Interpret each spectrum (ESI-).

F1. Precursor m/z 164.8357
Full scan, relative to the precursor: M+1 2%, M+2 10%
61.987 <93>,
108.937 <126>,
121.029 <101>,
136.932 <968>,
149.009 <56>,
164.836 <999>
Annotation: Reads as inorganic or metal-containing ion. Confidence 0.80. tR 490 s. Energy setting: 30.

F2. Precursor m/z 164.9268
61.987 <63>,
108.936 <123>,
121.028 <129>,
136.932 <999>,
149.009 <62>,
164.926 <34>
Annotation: Reads as inorganic or metal-containing ion. Confidence 0.80. The spectrum may be mixed. tR 490 s. Energy setting: 30.

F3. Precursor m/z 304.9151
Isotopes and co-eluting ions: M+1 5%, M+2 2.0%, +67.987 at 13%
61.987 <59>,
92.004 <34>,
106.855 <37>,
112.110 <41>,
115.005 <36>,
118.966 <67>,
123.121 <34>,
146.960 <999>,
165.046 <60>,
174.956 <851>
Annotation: Reads as inorganic or metal-containing ion. Confidence 0.80. tR 490 s. Energy setting: 30.

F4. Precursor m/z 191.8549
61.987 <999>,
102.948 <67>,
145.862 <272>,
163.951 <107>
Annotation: Reads as inorganic or metal-containing ion. Confidence 0.80. The spectrum may be mixed. tR 490 s. Energy setting: 30.

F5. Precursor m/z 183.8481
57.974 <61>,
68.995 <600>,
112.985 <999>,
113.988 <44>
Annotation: Reads as inorganic or metal-containing ion. Confidence 0.80. The spectrum may be mixed. tR 490 s. Energy setting: 30.

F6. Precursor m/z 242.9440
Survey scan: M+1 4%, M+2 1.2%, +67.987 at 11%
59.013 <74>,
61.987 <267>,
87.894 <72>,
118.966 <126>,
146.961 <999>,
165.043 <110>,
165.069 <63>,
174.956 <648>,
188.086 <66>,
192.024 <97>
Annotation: Reads as inorganic or metal-containing ion. Confidence 0.80. tR 490 s. Energy setting: 30.

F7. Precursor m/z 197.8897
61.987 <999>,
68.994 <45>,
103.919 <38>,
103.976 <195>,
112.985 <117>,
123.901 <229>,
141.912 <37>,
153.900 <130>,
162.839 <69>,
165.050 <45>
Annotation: Reads as inorganic or metal-containing ion. Confidence 0.80. The spectrum may be mixed. tR 491 s. Energy setting: 30.

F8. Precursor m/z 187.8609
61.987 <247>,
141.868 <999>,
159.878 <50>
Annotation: Reads as inorganic or metal-containing ion. Confidence 0.80. tR 491 s. Energy setting: 30.

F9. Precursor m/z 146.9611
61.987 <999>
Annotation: Reads as inorganic or metal-containing ion. Confidence 0.80. The spectrum may be mixed. tR 492 s. Energy setting: 30.

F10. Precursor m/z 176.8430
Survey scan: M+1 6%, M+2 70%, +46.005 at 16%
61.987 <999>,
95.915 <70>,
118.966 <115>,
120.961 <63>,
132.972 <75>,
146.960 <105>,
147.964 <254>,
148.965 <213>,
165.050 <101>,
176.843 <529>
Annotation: Reads as inorganic or metal-containing ion. Confidence 0.80. tR 492 s. Energy setting: 30.

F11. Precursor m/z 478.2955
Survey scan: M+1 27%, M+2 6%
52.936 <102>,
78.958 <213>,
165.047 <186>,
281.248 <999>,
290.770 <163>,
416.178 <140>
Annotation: The ion is C23H45NO7P-. A better scan would help confirm this. tR 492 s. Energy setting: 30.

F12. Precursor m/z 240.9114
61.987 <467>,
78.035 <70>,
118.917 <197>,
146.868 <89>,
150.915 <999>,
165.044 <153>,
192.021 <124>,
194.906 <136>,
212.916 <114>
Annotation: Reads as inorganic or metal-containing ion. Confidence 0.80. The spectrum may be mixed. tR 492 s. Energy setting: 30.

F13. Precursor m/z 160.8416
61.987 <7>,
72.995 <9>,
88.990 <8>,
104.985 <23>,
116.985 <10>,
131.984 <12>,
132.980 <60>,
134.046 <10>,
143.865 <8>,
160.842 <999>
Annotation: Reads as inorganic or metal-containing ion. Confidence 0.80. tR 492 s. Energy setting: 30.

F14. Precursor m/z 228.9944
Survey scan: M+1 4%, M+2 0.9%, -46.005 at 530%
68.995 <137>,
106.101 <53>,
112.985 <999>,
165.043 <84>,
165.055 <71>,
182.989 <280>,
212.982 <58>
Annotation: The ion is C4H3F6O4-. A better scan would help confirm this. tR 493 s. Energy setting: 30.

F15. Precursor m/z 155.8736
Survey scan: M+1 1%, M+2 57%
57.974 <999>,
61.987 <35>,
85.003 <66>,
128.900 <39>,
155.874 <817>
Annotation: Reads as inorganic or metal-containing ion. Confidence 0.80. tR 493 s. Energy setting: 30.

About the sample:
Mass spectrometer: Thermo Q Exactive Orbitrap
Run type: pooled QC
Method: negative mode, reversed phase
Run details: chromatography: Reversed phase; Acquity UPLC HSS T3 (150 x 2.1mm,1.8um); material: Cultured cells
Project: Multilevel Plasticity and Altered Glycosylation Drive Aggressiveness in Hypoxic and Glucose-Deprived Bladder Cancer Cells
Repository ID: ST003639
